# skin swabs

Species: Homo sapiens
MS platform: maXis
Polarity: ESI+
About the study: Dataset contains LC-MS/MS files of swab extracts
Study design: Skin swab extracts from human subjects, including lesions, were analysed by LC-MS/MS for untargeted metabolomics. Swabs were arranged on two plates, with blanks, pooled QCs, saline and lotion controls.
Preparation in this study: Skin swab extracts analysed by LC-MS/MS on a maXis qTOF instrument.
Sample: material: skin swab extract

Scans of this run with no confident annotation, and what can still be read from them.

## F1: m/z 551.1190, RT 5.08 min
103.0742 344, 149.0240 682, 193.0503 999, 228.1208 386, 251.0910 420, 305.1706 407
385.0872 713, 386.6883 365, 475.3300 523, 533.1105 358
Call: Ion formula C28H23O12+; adduct and structure open. This scan alone may not settle the call. Some main peaks are unassigned, so the spectrum may be mixed.

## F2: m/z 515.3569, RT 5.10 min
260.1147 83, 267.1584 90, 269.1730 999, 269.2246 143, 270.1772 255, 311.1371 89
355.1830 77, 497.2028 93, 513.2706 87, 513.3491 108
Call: Tentatively the lipid MG 10:0 (C13H26O4, [2M+Na]+). This ion alone may not settle the call. (p = 0.65)

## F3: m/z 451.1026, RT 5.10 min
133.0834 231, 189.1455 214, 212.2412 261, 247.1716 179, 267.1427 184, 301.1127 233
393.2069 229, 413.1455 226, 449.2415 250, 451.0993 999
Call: Ion formula probably C22H20NaO9+. This ion alone may not settle the call. Some main peaks are unassigned, so the spectrum may be mixed.

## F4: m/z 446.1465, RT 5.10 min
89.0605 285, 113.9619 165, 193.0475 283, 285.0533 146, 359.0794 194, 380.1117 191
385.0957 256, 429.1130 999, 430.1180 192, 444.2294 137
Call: Tentatively O=C1OCCOCCOC(=O)c2ccc(cc2)C(=O)OCCOC(=O)c2ccc1cc2 or a related isomer (C22H20O9, [M+NH4]+). This scan alone may not settle the call. (p = 0.50).
Ranked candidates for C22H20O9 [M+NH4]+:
O=C1OCCOCCOC(=O)c2ccc(cc2)C(=O)OCCOC(=O)c2ccc1cc2 32%
O=C1OCCOCCOC(=O)c2cccc(c2)C(=O)OCCOC(=O)c2cccc1c2 18%
none of these 50%
Peak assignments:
89.0605 C4H9O2+
193.0475 C10H9O4+
380.1117 C21H18NO6+
385.0957 C20H17O8+
429.1130 C22H21O9+

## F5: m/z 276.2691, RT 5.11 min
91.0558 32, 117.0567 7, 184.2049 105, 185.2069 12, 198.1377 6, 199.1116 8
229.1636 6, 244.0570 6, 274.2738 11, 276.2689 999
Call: Ion formula probably C19H34N+. Likely class: Benzene and substituted derivatives. This scan alone may not settle the call. (p = 0.84).
Peak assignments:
91.0558 C7H7+
184.2049 C12H26N+
276.2689 C19H34N+ precursor

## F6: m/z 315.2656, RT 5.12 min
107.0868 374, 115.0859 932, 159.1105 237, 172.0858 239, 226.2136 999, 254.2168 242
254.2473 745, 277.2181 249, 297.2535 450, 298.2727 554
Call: Ion formula probably C17H35N2O3+. This spectrum alone may not be enough to confirm it. (p = 0.59).
Ranked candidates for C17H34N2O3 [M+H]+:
2-[3-(decanoylamino)propyl-dimethylazaniumyl]acetate, CCCCCCCCCC(=O)NCCC[N+](C)(C)CC(=O)[O-] 34%
none of these 66%
Peak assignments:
107.0868 C8H11+
115.0859 C5H11N2O+
226.2136 C14H28NO+
254.2473 C16H32NO+
297.2535 C17H33N2O2+

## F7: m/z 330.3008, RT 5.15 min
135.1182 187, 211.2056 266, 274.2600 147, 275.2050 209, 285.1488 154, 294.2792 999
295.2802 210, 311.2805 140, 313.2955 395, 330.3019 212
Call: Ion formula probably C19H40NO3+. (p = 0.83).
Peak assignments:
135.1182 C10H15+
211.2056 C14H27O+
294.2792 C19H36NO+
330.3019 C19H40NO3+ precursor

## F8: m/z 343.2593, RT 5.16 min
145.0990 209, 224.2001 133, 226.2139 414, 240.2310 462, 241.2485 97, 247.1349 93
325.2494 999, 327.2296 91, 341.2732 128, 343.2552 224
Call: Likely formula C18H34N2O4 ([M+H]+, ion C18H35N2O4+). Likely class: Carboxylic acids and derivatives. This scan alone may not settle the call. (p = 0.89).
Peak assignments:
224.2001 C14H26NO+
226.2139 C14H28NO+
240.2310 C15H30NO+
325.2494 C18H33N2O3+
327.2296 C17H31N2O4+
343.2552 C18H35N2O4+ precursor

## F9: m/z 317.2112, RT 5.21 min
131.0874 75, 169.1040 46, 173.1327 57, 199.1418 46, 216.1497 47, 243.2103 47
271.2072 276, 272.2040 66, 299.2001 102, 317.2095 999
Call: Likely formula C20H28O3 ([M+H]+, ion C20H29O3+). (p = 0.79).
Peak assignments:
173.1327 C13H17+
243.2103 C18H27+
271.2072 C19H27O+
299.2001 C20H27O2+
317.2095 C20H29O3+ precursor

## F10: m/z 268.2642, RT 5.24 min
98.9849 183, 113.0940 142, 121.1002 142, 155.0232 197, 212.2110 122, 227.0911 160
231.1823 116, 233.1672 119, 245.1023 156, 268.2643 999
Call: Ion formula probably C17H34NO+. This ion alone may not settle the call.

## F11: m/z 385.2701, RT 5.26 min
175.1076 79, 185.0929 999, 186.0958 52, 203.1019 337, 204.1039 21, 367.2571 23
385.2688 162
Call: Ranked ion formulas (unconfirmed): C20H37N2O5+ 0.76. Top candidate: [M+H]+ of C20H36N2O5. Assuming C20H37N2O5+: fragments: 203.1019 C8H15N2O4+, 185.0929 C8H13N2O3+, 175.1076 C7H15N2O3+. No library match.

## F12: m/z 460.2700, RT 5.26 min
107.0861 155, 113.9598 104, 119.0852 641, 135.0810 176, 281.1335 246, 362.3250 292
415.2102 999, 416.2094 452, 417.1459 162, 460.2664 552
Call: Losses from the precursor: C2H7N to 415.2102. Fragments with one fitting formula: 107.0861 C8H11+. Formula: undetermined. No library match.

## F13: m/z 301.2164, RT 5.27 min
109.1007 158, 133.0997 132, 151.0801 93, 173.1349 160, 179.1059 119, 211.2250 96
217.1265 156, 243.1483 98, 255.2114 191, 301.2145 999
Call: Ion formula C20H29O2+; adduct and structure open.

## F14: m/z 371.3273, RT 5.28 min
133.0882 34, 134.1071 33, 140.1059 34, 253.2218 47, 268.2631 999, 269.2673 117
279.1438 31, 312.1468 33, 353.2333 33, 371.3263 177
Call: Ion formula C21H43N2O3+; adduct and structure open. This scan alone may not settle the call. (p = 0.93).
Peak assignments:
268.2631 C17H34NO+
371.3263 C21H43N2O3+ precursor

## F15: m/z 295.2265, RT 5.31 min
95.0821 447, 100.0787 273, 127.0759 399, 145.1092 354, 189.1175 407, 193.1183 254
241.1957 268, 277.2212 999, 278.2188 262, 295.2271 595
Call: Ion formula C18H31O3+; adduct and structure open. Some main peaks are unassigned, so the spectrum may be mixed.
